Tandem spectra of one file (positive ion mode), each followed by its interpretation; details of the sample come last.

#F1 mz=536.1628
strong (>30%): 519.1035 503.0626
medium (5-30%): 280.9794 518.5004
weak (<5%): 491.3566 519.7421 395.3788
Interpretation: Likely siloxane background ion. This scan alone may not settle the call. RT = 1677 s

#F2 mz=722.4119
strong (>30%): 722.4131 [precursor] 532.2775 [C29H39N3NaO5+ (C13H18O lost)]
medium (5-30%): 213.1246 [C13H18NaO+]
weak (<5%): 184.0732 [C10H11NNaO+] 191.1427 [C13H19O+]
Interpretation: Likely formula C42H57N3O6 ([M+Na]+, ion C42H57N3NaO6+). Class: Benzene and substituted derivatives. RT = 1666 s.
Possible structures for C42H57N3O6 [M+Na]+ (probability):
Antioxidant TH-1790, Cc1cc(C(C)(C)C)c(O)c(C)c1Cn1c(=O)n(Cc2c(C)cc(C(C)(C)C)c(O)c2C)c(=O)n(Cc2c(C)cc(C(C)(C)C)c(O)c2C)c1=O 0.30
CCc1cc(Cn2c(=O)n(Cc3cc(CC)c(O)c(C(C)(C)C)c3)c(=O)n(Cc3cc(CC)c(O)c(C(C)(C)C)c3)c2=O)cc(C(C)(C)C)c1O 0.04
CC(C)c1cc(Cn2c(=O)n(Cc3cc(C(C)C)c(O)c(C(C)C)c3)c(=O)n(Cc3cc(C(C)C)c(O)c(C(C)C)c3)c2=O)cc(C(C)C)c1O 0.04
other 0.62

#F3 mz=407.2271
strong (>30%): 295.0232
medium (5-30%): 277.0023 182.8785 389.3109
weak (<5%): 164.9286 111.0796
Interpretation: The ion is C20H39O4S2+. This scan alone may not settle the call. Much of the strong signal is not assigned to this ion. RT = 1675 s

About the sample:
Organism: Mus musculus
Mass spectrometer: LTQ Orbitrap Velos Pro
Run details: material: lung; method: lipidomics LC-MS/MS positive mode, LTQ Orbitrap Velos Pro; time: 2 days
Project: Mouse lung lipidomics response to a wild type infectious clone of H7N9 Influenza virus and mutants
